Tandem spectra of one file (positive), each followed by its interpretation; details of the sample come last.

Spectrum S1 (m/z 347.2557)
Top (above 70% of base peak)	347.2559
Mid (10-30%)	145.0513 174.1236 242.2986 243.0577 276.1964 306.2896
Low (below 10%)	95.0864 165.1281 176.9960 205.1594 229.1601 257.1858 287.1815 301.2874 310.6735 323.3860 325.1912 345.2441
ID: Fragments with one fitting formula: 165.1281 C11H17O+, 95.0864 C7H11+. Retention time: 7.7 min.

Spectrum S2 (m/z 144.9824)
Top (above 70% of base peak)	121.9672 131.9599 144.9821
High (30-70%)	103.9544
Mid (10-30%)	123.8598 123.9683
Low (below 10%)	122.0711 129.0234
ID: Reads as inorganic or metal-containing ion. Retention time: 7.7 min.

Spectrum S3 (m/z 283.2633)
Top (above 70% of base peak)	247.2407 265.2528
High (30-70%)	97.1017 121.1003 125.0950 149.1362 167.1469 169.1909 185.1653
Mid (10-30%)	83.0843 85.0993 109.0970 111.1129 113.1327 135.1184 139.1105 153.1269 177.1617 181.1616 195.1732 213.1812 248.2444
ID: Tentative composition C18H35O2+. This scan alone may not settle the call. Much of the strong signal is not assigned to this ion. Retention time: 7.8 min.

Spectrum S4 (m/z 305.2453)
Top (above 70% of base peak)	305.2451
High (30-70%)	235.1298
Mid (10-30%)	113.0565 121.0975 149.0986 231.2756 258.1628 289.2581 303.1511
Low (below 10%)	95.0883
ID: Tentative composition C18H34NaO2+. This ion alone may not settle the call. Retention time: 7.8 min.

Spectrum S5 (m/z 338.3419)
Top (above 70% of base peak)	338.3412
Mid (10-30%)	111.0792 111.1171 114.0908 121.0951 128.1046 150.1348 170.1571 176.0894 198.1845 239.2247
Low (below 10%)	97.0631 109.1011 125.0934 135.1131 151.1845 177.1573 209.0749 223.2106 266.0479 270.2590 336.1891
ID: Tentative composition C22H44NO+. This scan alone may not settle the call. Retention time: 7.9 min.

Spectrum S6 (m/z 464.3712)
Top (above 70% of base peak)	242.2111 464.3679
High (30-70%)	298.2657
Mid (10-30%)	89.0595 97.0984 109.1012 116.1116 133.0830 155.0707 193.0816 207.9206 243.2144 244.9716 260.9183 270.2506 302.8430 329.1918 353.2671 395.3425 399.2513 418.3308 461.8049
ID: Fragments with one fitting formula: 155.0707 C8H11O3+, 109.1012 C8H13+, 89.0595 C4H9O2+. Commonly read as 89.0595 (polyethylene glycol unit), though other structures fit. Retention time: 8.2 min.

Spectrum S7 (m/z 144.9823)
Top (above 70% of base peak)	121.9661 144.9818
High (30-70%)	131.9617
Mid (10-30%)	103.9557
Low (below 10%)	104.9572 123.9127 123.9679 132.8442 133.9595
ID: Reads as inorganic or metal-containing ion. Retention time: 8.2 min.

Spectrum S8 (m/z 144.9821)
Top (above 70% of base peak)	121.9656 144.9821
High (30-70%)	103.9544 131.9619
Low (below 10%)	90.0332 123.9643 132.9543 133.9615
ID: Reads as inorganic or metal-containing ion. Retention time: 8.3 min.

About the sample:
Organism: Homo sapiens
Acquired on: maXis
Run details: material: hand skin swab; extract: ethanol-water (1:1); clinical group: healthy; method: C18 reverse phase, ESI positive, maXis
Project: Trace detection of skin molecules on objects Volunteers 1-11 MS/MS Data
